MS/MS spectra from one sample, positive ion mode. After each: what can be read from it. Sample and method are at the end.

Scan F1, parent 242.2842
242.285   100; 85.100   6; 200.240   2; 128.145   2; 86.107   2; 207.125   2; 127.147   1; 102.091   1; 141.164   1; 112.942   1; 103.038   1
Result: Ion formula C16H36N+; adduct and structure open. RT = 6.7 min

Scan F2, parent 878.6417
878.642   100 = C43H92NO16+ precursor; 133.085   14 = C6H13O3+; 89.060   14 = C4H9O2+; 177.113   8; 183.211   3 = C13H27+; 117.090   2 = C6H13O2+; 861.601   2; 464.284   2 = C22H42NO9+; 90.062   2; 271.264   2; 85.102   2 = C6H13+; 856.589   2; 876.564   1; 127.148   1 = C9H19+; 862.620   1; 227.238   1; 272.268   1; 395.298   1 = C20H43O7+
Result: Best ion formula, uncertain: C43H92NO16+. RT = 6.8 min.
Structure candidates for C43H88O16 [M+NH4]+, most likely first: CCCCCCCCCCCCCOCCOCCOCCOCCOCCOCCOCCOCCOCCOCCOCCOCCOCCOCCOCCO (0.36); CC(C)CCCCCCCCCCOCCOCCOCCOCCOCCOCCOCCOCCOCCOCCOCCOCCOCCOCCOCCO (0.07); other (0.57)

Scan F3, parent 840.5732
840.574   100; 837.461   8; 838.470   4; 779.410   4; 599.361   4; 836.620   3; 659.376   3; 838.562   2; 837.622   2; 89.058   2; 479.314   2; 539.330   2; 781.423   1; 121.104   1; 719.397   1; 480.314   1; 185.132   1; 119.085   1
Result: Best ion formula, uncertain: C44H84NNaO10P+. This ion alone may not settle the call. RT = 6.8 min

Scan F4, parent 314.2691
76.038   100 = C2H6NO2+; 314.270   38 = C18H36NO3+ precursor; 298.311   29; 239.237   25 = C16H31O+ (loss of C2H5NO2); 95.085   18 = C7H11+; 123.117   11 = C9H15+; 85.100   10 = C6H13+; 109.099   9; 97.101   9 = C7H13+; 81.067   9; 280.300   8; 296.295   8; 83.083   7; 240.245   6; 111.117   5 = C8H15+
Result: [M+H]+ of C18H35NO3; a weak lead is N-palmitoylglycine, CCCCCCCCCCCCCCCC(=O)NCC(=O)O or something close to it. Class: Carboxylic acids and derivatives. A better scan would help confirm this. RT = 6.7 min.
Structure candidates for C18H35NO3 [M+H]+, most likely first: N-palmitoylglycine, CCCCCCCCCCCCCCCC(=O)NCC(=O)O (0.52); other (0.48)

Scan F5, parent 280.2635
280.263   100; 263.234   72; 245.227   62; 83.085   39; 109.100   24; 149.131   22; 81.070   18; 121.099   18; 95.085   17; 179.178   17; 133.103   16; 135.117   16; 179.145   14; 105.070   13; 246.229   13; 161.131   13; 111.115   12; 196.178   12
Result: Best ion formula, uncertain: C18H34NO+. RT = 6.7 min

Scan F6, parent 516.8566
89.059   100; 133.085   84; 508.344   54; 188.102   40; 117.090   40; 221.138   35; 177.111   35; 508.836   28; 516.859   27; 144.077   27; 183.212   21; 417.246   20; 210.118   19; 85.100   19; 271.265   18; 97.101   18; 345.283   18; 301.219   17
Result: Low-mass fragments fit 144.077 C5H10N3O2+, 117.090 C6H13O2+, 97.101 C7H13+, 89.059 C4H9O2+, 85.100 C6H13+. Possible markers: 89.059 (polyethylene glycol unit). No confident formula. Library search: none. RT = 6.7 min

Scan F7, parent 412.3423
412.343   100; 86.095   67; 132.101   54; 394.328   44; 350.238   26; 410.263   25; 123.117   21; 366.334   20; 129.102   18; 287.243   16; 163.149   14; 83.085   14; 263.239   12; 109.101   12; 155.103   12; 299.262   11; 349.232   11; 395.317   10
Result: Ion formula C24H46NO4+; adduct and structure open. RT = 6.7 min

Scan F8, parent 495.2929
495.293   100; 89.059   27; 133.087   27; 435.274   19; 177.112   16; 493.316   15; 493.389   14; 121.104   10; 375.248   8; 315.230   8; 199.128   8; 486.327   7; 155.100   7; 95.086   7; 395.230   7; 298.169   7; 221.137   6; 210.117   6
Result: Best ion formula, uncertain: C25H44NaO8+. RT = 6.7 min

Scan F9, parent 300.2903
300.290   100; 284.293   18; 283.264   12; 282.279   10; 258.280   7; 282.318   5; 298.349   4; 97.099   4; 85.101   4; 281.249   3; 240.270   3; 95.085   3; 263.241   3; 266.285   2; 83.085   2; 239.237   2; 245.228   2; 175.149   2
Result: Ion formula C18H38NO2+; adduct and structure open. RT = 6.7 min

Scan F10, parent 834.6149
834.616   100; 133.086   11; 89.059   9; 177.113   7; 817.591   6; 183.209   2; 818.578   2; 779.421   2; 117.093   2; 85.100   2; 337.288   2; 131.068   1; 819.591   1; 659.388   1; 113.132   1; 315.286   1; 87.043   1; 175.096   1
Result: Best ion formula, uncertain: C41H88NO15+. A better scan would help confirm this. RT = 6.8 min

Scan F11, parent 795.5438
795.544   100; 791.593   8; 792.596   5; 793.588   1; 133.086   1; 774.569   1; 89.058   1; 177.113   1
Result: Ion formula C39H80NaO14+; adduct and structure open. This ion alone may not settle the call. RT = 6.8 min

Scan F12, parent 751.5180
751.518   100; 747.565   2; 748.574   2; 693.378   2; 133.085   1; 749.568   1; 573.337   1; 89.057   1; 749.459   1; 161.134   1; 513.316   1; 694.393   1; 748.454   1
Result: Best ion formula, uncertain: C37H76NaO13+. This ion alone may not settle the call. RT = 6.8 min

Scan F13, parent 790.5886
790.589   100 = C39H84NO14+ precursor; 89.059   21 = C4H9O2+; 133.085   19 = C6H13O3+; 177.112   13 = C8H17O4+; 773.569   7; 85.101   5 = C6H13+; 774.567   4; 117.089   4; 127.148   3 = C9H19+; 134.088   3; 131.069   2 = C6H11O3+; 788.523   2; 113.133   2 = C8H17+; 353.218   2; 90.062   2; 787.578   2; 787.478   2; 97.100   2
Result: Best ion formula, uncertain: C39H84NO14+. A better scan would help confirm this. RT = 6.8 min.
Structure candidates for C39H80O14 [M+NH4]+, most likely first: CCCCCCCCCCCCCOCCOCCOCCOCCOCCOCCOCCOCCOCCOCCOCCOCCOCCO (0.13); other (0.87)

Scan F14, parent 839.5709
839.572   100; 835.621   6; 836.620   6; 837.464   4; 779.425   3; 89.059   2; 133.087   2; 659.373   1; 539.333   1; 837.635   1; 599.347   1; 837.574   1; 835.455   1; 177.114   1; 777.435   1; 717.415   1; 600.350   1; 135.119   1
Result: Best ion formula, uncertain: C41H84NaO15+. This ion alone may not settle the call. RT = 6.8 min

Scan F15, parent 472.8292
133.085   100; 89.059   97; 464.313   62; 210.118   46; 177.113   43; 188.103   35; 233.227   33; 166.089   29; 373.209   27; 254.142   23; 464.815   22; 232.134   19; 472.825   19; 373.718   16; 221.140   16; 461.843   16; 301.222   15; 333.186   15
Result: No confident formula. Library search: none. RT = 6.7 min

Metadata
Species: Homo sapiens
Mass spectrometer: maXis
Preparation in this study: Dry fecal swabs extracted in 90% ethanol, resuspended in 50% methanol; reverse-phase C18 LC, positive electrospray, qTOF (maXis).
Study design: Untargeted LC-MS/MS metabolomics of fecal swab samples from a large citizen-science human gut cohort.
Clinical group: healthy
Extract: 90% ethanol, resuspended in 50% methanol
Material: feces
Title: AmericanGut3K dataset
Accession: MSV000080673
